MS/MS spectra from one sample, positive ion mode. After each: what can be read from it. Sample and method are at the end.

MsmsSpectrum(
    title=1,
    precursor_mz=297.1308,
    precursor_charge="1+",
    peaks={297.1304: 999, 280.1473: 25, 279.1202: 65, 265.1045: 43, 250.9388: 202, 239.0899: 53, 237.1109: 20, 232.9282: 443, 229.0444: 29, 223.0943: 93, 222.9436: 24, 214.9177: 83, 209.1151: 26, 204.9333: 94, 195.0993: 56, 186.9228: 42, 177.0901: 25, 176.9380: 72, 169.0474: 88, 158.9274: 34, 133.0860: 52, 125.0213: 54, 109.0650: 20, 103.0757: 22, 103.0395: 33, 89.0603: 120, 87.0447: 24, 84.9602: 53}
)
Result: Best ion formula, uncertain: C13H22NaO6+. RT = 3.4 min

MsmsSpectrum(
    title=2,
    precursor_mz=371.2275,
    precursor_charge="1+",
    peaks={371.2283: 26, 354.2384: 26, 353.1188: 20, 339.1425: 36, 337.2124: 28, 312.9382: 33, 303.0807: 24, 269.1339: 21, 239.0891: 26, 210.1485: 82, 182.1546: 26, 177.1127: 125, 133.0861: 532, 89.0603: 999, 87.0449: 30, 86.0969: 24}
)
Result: [M+H]+ of C16H34O9, probably Octaethylene glycol, OCCOCCOCCOCCOCCOCCOCCOCCO. (p = 0.90). RT = 3.4 min.
Annotated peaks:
- 89.0603 C4H9O2+ from *CCOCCO
- 133.0861 C6H13O3+ from *CCOCCOCCO
- 177.1127 C8H17O4+ from *CCOCCOCCOCCO
- 371.2283 precursor
Candidates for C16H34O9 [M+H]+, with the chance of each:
- Octaethylene glycol, OCCOCCOCCOCCOCCOCCOCCOCCO (0.90)
- none of these (0.10)

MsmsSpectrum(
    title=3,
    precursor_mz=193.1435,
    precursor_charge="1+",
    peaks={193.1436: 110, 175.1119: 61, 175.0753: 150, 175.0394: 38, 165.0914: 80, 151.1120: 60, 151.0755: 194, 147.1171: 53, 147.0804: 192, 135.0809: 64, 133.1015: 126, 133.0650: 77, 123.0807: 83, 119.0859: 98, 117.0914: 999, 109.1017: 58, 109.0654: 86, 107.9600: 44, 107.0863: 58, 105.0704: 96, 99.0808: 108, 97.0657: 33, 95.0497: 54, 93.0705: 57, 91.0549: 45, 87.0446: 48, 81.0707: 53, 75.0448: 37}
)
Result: C9H21O4+; most likely C9H20O4 as [M+H]+. No structure assigned. (p = 0.86). RT = 3.4 min.
Annotated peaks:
- 81.0707 C6H9+ loss of C3H12O4
- 87.0446 C4H7O2+ loss of C5H14O2
- 91.0549 C7H7+ loss of C2H14O4
- 93.0705 C7H9+ loss of C2H12O4
- 95.0497 C6H7O+ loss of C3H14O3
- 99.0808 C6H11O+ loss of C3H10O3
- 105.0704 C8H9+ loss of CH12O4
- 107.0863 C8H11+ loss of CH10O4
- 109.0654 C7H9O+ loss of C2H12O3
- 109.1017 C8H13+ loss of CH8O4
- 117.0914 C6H13O2+ loss of C3H8O2
- 123.0807 C8H11O+ loss of CH10O3
- 193.1436 precursor

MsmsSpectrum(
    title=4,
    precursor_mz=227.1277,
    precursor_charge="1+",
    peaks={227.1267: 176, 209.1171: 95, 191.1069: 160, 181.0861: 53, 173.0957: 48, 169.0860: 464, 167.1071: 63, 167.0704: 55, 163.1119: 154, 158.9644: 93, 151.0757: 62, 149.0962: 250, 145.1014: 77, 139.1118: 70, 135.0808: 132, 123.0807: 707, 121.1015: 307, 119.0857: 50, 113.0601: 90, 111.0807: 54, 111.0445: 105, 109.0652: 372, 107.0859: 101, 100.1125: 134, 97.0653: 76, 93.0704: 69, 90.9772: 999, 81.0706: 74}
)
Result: C12H19O4+; most likely C12H18O4 as [M+H]+. No structure assigned. (p = 0.83). RT = 3.4 min.
Annotated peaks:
- 81.0706 C6H9+ loss of C6H10O4
- 93.0704 C7H9+ loss of C5H10O4
- 97.0653 C6H9O+ loss of C6H10O3
- 107.0859 C8H11+ loss of C4H8O4
- 109.0652 C7H9O+ loss of C5H10O3
- 111.0445 C6H7O2+ loss of C6H12O2
- 111.0807 C7H11O+ loss of C5H8O3
- 113.0601 C6H9O2+ loss of C6H10O2
- 119.0857 C9H11+ loss of C3H8O4
- 121.1015 C9H13+ loss of C3H6O4
- 123.0807 C8H11O+ loss of C4H8O3
- 135.0808 C9H11O+ loss of C3H8O3
- 139.1118 C9H15O+ loss of C3H4O3
- 145.1014 C11H13+ loss of CH6O4
- 149.0962 C10H13O+ loss of C2H6O3
- 151.0757 C9H11O2+ loss of C3H8O2
- 163.1119 C11H15O+ loss of CH2O2 + H2O
- 167.0704 C9H11O3+ loss of C3H8O
- 167.1071 C10H15O2+ loss of C2H4O2
- 169.0860 C9H13O3+ loss of C3H6O
- 181.0861 C10H13O3+ loss of C2H6O
- 191.1069 C12H15O2+ loss of 2 H2O
- 209.1171 C12H17O3+ loss of H2O
- 227.1267 precursor

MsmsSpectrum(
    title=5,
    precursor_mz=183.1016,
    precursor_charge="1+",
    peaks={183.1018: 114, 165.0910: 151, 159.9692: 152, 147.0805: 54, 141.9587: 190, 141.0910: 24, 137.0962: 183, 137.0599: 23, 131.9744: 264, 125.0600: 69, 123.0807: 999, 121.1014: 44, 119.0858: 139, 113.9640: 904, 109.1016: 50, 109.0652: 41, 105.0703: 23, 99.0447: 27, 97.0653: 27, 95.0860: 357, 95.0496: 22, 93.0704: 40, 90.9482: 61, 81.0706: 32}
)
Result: C10H15O3+; most likely C10H14O3 as [M+H]+. No structure assigned. (p = 0.78). RT = 3.4 min.
Annotated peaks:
- 93.0704 C7H9+ loss of C3H6O3
- 95.0860 C7H11+ loss of C3H4O3
- 109.0652 C7H9O+ loss of C3H6O2
- 109.1016 C8H13+ loss of C2H2O3
- 119.0858 C9H11+ loss of CH2O2 + H2O
- 121.1014 C9H13+ loss of CH2O3
- 123.0807 C8H11O+ loss of C2H4O2
- 125.0600 C7H9O2+ loss of C3H6O
- 137.0962 C9H13O+ loss of CH2O2
- 147.0805 C10H11O+ loss of 2 H2O
- 165.0910 C10H13O2+ loss of H2O
- 183.1018 precursor

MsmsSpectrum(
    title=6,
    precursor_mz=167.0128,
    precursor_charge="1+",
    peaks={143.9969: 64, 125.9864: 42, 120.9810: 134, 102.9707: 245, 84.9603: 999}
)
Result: Reads as inorganic or metal-containing ion. (p = 0.80). RT = 3.5 min

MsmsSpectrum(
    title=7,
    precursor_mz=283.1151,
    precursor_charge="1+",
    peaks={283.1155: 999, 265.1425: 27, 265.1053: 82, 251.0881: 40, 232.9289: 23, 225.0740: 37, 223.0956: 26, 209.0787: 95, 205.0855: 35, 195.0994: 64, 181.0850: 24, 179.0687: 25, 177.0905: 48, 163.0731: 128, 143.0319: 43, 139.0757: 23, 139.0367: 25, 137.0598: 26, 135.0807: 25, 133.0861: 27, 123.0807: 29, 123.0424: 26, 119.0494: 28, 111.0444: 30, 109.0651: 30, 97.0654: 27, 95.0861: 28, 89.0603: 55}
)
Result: C12H20NaO6+; most likely C12H20O6 as [M+Na]+. No structure assigned. (p = 0.80). RT = 3.5 min.
Annotated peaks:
- 89.0603 C4H9O2+ loss of C8H11NaO4
- 95.0861 C7H11+ loss of C5H9NaO6
- 97.0654 C6H9O+ loss of C6H11NaO5
- 109.0651 C7H9O+ loss of C5H11NaO5
- 111.0444 C6H7O2+ loss of C6H13NaO4
- 119.0494 C8H7O+ loss of C4H13NaO5
- 123.0424 C5H8NaO2+ loss of C7H12O4
- 123.0807 C8H11O+ loss of C4H9NaO5
- 133.0861 C6H13O3+ loss of C6H7NaO3
- 135.0807 C9H11O+ loss of C3H9NaO5
- 137.0598 C8H9O2+ loss of C4H11NaO4
- 139.0367 C5H8NaO3+ loss of C7H12O3
- 139.0757 C8H11O2+ loss of C4H9NaO4
- 143.0319 C4H8NaO4+ loss of C8H12O2
- 163.0731 C8H12NaO2+ loss of C4H8O4
- 179.0687 C8H12NaO3+ loss of C4H8O3
- 181.0850 C8H14NaO3+ loss of C4H6O3
- 195.0994 C9H16NaO3+ loss of C3H4O3
- 209.0787 C9H14NaO4+ loss of C3H6O2
- 223.0956 C10H16NaO4+ loss of C2H4O2
- 225.0740 C9H14NaO5+ loss of C3H6O
- 265.1053 C12H18NaO5+ loss of H2O
- 283.1155 precursor

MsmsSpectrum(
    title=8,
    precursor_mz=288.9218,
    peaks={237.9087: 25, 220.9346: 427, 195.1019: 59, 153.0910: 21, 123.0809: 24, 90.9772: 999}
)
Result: Reads as inorganic or metal-containing ion. A better scan would help confirm this. (p = 0.77). RT = 3.5 min

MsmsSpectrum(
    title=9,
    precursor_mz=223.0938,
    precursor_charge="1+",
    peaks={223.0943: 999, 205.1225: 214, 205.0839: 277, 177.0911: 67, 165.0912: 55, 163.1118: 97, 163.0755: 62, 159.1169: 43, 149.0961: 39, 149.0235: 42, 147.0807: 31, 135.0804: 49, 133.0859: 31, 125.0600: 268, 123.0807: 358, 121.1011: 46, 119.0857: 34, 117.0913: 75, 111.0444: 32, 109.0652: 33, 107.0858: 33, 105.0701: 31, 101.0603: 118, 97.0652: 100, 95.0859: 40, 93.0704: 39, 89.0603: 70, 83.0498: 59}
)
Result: C10H16NaO4+; most likely C10H16O4 as [M+Na]+. No structure assigned. A better scan would help confirm this. (p = 0.81). RT = 3.6 min.
Annotated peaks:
- 83.0498 C5H7O+ loss of C5H9NaO3
- 89.0603 C4H9O2+ loss of C6H7NaO2
- 93.0704 C7H9+ loss of C3H7NaO4
- 95.0859 C7H11+ loss of C3H5NaO4
- 97.0652 C6H9O+ loss of C4H7NaO3
- 101.0603 C5H9O2+ loss of C5H7NaO2
- 105.0701 C8H9+ loss of C2H7NaO4
- 107.0858 C8H11+ loss of C2H5NaO4
- 109.0652 C7H9O+ loss of C3H7NaO3
- 111.0444 C6H7O2+ loss of C4H9NaO2
- 117.0913 C6H13O2+ loss of C4H3NaO2
- 119.0857 C9H11+ loss of CH5NaO4
- 121.1011 C9H13+ loss of CH3NaO4
- 123.0807 C8H11O+ loss of C2H5NaO3
- 125.0600 C7H9O2+ loss of C3H7NaO2
- 133.0859 C6H13O3+ loss of C4H3NaO
- 135.0804 C9H11O+ loss of CH5NaO3
- 147.0807 C10H11O+ loss of H5NaO3
- 149.0961 C10H13O+ loss of H3NaO3
- 163.0755 C10H11O2+ loss of H5NaO2
- 165.0912 C10H13O2+ loss of H3NaO2
- 205.0839 C10H14NaO3+ loss of H2O
- 223.0943 precursor
Candidates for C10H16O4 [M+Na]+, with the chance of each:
- Camphoric acid, CC1(C(=O)O)CCC(C(=O)O)C1(C)C (0.08)
- none of these (0.92)

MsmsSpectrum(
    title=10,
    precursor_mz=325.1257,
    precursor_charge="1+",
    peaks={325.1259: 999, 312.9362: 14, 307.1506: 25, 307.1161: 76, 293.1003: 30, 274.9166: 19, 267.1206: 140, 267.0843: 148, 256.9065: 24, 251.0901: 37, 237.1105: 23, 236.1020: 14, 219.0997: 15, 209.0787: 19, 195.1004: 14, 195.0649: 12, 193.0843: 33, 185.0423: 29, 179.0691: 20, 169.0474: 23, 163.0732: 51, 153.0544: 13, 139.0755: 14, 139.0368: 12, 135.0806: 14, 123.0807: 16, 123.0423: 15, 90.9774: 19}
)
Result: C14H22NaO7+; most likely C14H22O7 as [M+Na]+. No structure assigned. (p = 0.87). RT = 3.6 min.
Annotated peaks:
- 123.0423 C5H8NaO2+
- 123.0807 C8H11O+
- 135.0806 C9H11O+ loss of C5H11NaO6
- 139.0368 C5H8NaO3+ loss of C9H14O4
- 139.0755 C8H11O2+ loss of C6H11NaO5
- 153.0544 C8H9O3+ loss of C6H13NaO4
- 163.0732 C8H12NaO2+ loss of C6H10O5
- 169.0474 C6H10NaO4+ loss of C8H12O3
- 179.0691 C8H12NaO3+ loss of C6H10O4
- 185.0423 C6H10NaO5+ loss of C8H12O2
- 193.0843 C9H14NaO3+ loss of C5H8O4
- 195.0649 C10H11O4+ loss of C4H11NaO3
- 195.1004 C9H16NaO3+ loss of C5H6O4
- 209.0787 C9H14NaO4+ loss of C5H8O3
- 219.0997 C11H16NaO3+ loss of C3H6O4
- 237.1105 C11H18NaO4+ loss of C3H4O3
- 251.0901 C11H16NaO5+ loss of C3H6O2
- 267.0843 C11H16NaO6+ loss of C3H6O
- 267.1206 C12H20NaO5+ loss of C2H2O2
- 293.1003 C13H18NaO6+ loss of CH4O
- 307.1161 C14H20NaO6+ loss of H2O
- 325.1259 precursor

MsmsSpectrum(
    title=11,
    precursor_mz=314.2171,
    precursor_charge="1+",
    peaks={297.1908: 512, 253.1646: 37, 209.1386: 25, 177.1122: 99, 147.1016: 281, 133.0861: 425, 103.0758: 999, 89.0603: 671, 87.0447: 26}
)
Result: [M+NH4]+ of C13H28O7, probably hexaethylene glycol monomethyl ether, COCCOCCOCCOCCOCCOCCO. Likely class: Organooxygen compounds. (p = 0.80). RT = 3.6 min.
Annotated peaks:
- 89.0603 C4H9O2+
- 103.0758 C5H11O2+ from *CCOCCOC
- 133.0861 C6H13O3+ loss of C7H19NO4
- 147.1016 C7H15O3+ from *CCOCCOCCOC
- 297.1908 C13H29O7+ loss of NH3
Candidates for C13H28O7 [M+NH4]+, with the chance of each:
- hexaethylene glycol monomethyl ether, COCCOCCOCCOCCOCCOCCO (0.80)
- none of these (0.20)

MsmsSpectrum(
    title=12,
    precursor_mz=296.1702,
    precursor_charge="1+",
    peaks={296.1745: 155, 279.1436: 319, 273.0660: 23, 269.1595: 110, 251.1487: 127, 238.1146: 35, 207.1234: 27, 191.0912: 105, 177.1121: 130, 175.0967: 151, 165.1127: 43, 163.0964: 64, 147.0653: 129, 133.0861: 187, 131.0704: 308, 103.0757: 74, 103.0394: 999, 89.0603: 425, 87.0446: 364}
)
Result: [M+NH4]+ of C12H22O7; best candidate, uncertain: 1,4,7,10,13,16-hexaoxacyclooctadecan-2-one, O=C1COCCOCCOCCOCCOCCO1. (p = 0.66). RT = 3.6 min.
Annotated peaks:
- 87.0446 C4H7O2+
- 89.0603 C4H9O2+
- 103.0394 C4H7O3+ loss of C8H19NO4
- 103.0757 C5H11O2+ loss of C7H15NO5
- 131.0704 C6H11O3+ loss of C6H15NO4
- 133.0861 C6H13O3+ loss of C6H13NO4
- 147.0653 C6H11O4+ loss of C6H15NO3
- 163.0964 C7H15O4+ loss of C5H11NO3
- 165.1127 C7H17O4+ loss of C5H9NO3
- 175.0967 C8H15O4+ loss of C4H11NO3
- 177.1121 C8H17O4+ loss of C4H9NO3
- 191.0912 C8H15O5+ loss of C4H11NO2
- 269.1595 C11H25O7+ loss of HCN
- 296.1745 precursor
Candidates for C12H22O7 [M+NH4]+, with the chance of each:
- 1,4,7,10,13,16-hexaoxacyclooctadecan-2-one, O=C1COCCOCCOCCOCCOCCO1 (0.66)
- none of these (0.34)

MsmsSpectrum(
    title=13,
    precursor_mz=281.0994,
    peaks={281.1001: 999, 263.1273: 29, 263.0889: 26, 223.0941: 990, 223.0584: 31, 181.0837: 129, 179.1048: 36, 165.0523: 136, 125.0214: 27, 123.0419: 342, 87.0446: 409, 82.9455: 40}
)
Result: C12H18NaO6+; most likely C12H18O6 as [M+Na]+. No structure assigned. (p = 0.73). RT = 3.6 min.
Annotated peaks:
- 87.0446 C4H7O2+ loss of C8H11NaO4
- 123.0419 C5H8NaO2+ loss of C7H10O4
- 165.0523 C7H10NaO3+ loss of C5H8O3
- 181.0837 C8H14NaO3+ loss of C4H4O3
- 223.0941 C10H16NaO4+ loss of C2H2O2
- 281.1001 precursor

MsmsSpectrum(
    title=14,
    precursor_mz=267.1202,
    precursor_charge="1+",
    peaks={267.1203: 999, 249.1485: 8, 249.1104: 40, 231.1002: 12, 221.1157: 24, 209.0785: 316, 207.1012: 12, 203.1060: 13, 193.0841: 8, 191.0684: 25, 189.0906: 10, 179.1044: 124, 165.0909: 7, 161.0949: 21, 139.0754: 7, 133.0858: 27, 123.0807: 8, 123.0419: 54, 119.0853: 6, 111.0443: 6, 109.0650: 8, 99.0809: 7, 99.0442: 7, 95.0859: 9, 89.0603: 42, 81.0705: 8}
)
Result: C12H20NaO5+; most likely C12H20O5 as [M+Na]+. No structure assigned. (p = 0.88). RT = 3.7 min.
Annotated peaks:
- 89.0603 C4H9O2+ loss of C8H11NaO3
- 123.0419 C5H8NaO2+ loss of C7H12O3
- 133.0858 C6H13O3+ loss of C6H7NaO2
- 161.0949 C9H14NaO+ loss of C3H6O4
- 179.1044 C9H16NaO2+ loss of C3H4O3
- 191.0684 C9H12NaO3+ loss of C3H8O2
- 209.0785 C9H14NaO4+ loss of C3H6O
- 221.1157 C11H18NaO3+ loss of CH2O2
- 249.1104 C12H18NaO4+ loss of H2O
- 267.1203 precursor

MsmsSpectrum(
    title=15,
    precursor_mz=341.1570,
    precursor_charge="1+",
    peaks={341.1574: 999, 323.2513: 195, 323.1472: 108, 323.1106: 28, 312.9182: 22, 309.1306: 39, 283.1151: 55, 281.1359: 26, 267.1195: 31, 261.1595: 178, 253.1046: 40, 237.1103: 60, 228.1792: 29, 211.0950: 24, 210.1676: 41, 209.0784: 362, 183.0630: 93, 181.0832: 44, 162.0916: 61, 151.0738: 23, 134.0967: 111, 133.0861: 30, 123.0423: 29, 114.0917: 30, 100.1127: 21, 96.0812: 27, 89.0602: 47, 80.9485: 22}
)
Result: Best ion formula, uncertain: C15H26NaO7+. A better scan would help confirm this. (p = 0.73). RT = 3.7 min.
Annotated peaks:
- 89.0602 C4H9O2+
- 123.0423 C5H8NaO2+
- 133.0861 C6H13O3+
- 151.0738 C7H12NaO2+ loss of C8H14O5
- 181.0832 C8H14NaO3+ loss of C7H12O4
- 183.0630 C7H12NaO4+ loss of C8H14O3
- 209.0784 C9H14NaO4+ loss of C6H12O3
- 211.0950 C9H16NaO4+ loss of C6H10O3
- 237.1103 C11H18NaO4+ loss of C4H8O3
- 253.1046 C11H18NaO5+ loss of C4H8O2
- 281.1359 C13H22NaO5+ loss of C2H4O2
- 283.1151 C12H20NaO6+ loss of C3H6O
- 323.1472 C15H24NaO6+ loss of H2O
- 341.1574 precursor

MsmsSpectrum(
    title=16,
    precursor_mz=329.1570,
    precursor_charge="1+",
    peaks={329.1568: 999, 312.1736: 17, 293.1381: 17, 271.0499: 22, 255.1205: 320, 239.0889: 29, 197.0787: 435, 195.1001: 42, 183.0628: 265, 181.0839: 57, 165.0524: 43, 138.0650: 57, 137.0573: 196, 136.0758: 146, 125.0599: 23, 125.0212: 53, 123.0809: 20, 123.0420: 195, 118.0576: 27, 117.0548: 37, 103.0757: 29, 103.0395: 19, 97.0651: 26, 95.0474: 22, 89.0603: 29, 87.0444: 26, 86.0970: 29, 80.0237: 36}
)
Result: C14H26NaO7+; most likely C14H26O7 as [M+Na]+. No structure assigned. (p = 0.79). RT = 3.7 min.
Annotated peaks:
- 87.0444 C4H7O2+
- 89.0603 C4H9O2+
- 95.0474 C4H8NaO+
- 97.0651 C6H9O+
- 103.0395 C4H7O3+
- 103.0757 C5H11O2+
- 117.0548 C5H9O3+
- 123.0420 C5H8NaO2+
- 123.0809 C8H11O+
- 125.0212 C4H6NaO3+
- 125.0599 C7H9O2+
- 137.0573 C6H10NaO2+ loss of C8H16O5
- 165.0524 C7H10NaO3+ loss of C7H16O4
- 181.0839 C8H14NaO3+ loss of C6H12O4
- 183.0628 C7H12NaO4+ loss of C7H14O3
- 195.1001 C9H16NaO3+ loss of C5H10O4
- 197.0787 C8H14NaO4+ loss of C6H12O3
- 239.0889 C10H16NaO5+ loss of C4H10O2
- 255.1205 C11H20NaO5+ loss of C3H6O2
- 329.1568 precursor

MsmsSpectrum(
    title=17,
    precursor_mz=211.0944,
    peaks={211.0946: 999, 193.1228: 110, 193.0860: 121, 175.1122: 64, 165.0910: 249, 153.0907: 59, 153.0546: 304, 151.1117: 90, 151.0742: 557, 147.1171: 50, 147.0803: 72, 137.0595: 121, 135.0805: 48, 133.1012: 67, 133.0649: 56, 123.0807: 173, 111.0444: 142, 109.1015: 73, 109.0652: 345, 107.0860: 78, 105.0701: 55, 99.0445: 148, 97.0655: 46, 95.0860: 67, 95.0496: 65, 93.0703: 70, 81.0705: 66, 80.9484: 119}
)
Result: Best ion formula, uncertain: C9H16NaO4+. This spectrum alone may not be enough to confirm it. (p = 0.74). RT = 3.7 min.
Annotated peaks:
- 81.0705 C6H9+ loss of C3H7NaO4
- 93.0703 C7H9+ loss of C2H7NaO4
- 95.0496 C6H7O+ loss of C3H9NaO3
- 95.0860 C7H11+ loss of C2H5NaO4
- 97.0655 C6H9O+ loss of C3H7NaO3
- 99.0445 C5H7O2+ loss of C4H9NaO2
- 105.0701 C8H9+ loss of CH7NaO4
- 107.0860 C8H11+ loss of CH5NaO4
- 109.0652 C7H9O+ loss of C2H7NaO3
- 109.1015 C8H13+ loss of CH3NaO4
- 111.0444 C6H7O2+ loss of C3H9NaO2
- 123.0807 C8H11O+ loss of CH5NaO3
- 133.0649 C9H9O+ loss of H7NaO3
- 135.0805 C9H11O+ loss of H5NaO3
- 137.0595 C8H9O2+ loss of CH7NaO2
- 151.0742 C7H12NaO2+ loss of C2H4O2
- 153.0907 C9H13O2+ loss of H3NaO2
- 211.0946 precursor

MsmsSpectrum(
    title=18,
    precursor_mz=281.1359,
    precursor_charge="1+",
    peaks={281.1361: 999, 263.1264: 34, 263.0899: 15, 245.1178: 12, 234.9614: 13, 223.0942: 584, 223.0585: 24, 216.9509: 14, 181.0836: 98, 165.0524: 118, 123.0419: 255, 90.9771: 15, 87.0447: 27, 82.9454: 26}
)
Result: C13H22NaO5+; most likely C13H22O5 as [M+Na]+. No structure assigned. (p = 0.76). RT = 3.7 min.
Annotated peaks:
- 87.0447 C4H7O2+ loss of C9H15NaO3
- 123.0419 C5H8NaO2+ loss of C8H14O3
- 165.0524 C7H10NaO3+ loss of C6H12O2
- 181.0836 C8H14NaO3+ loss of C5H8O2
- 223.0585 C9H12NaO5+ loss of C4H10
- 223.0942 C10H16NaO4+ loss of C3H6O
- 263.1264 C13H20NaO4+ loss of H2O
- 281.1361 precursor

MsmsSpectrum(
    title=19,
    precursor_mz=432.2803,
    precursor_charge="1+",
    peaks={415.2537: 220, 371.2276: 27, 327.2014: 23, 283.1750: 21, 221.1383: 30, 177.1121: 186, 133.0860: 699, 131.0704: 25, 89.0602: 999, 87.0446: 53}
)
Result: [M+NH4]+ of C18H38O10, probably Nonaethylene glycol, OCCOCCOCCOCCOCCOCCOCCOCCOCCO. Likely class: Organooxygen compounds. (p = 0.88). RT = 3.8 min.
Annotated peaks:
- 87.0446 C4H7O2+
- 89.0602 C4H9O2+ from *CCOCCO
- 133.0860 C6H13O3+ from *CCOCCOCCO
- 177.1121 C8H17O4+ from *CCOCCOCCOCCO
- 415.2537 C18H39O10+ loss of NH3
Candidates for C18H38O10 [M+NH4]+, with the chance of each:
- Nonaethylene glycol, OCCOCCOCCOCCOCCOCCOCCOCCOCCO (0.88)
- none of these (0.12)

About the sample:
Mass spectrometer: Q Exactive
Method: positive mode
Run type: blank
Project: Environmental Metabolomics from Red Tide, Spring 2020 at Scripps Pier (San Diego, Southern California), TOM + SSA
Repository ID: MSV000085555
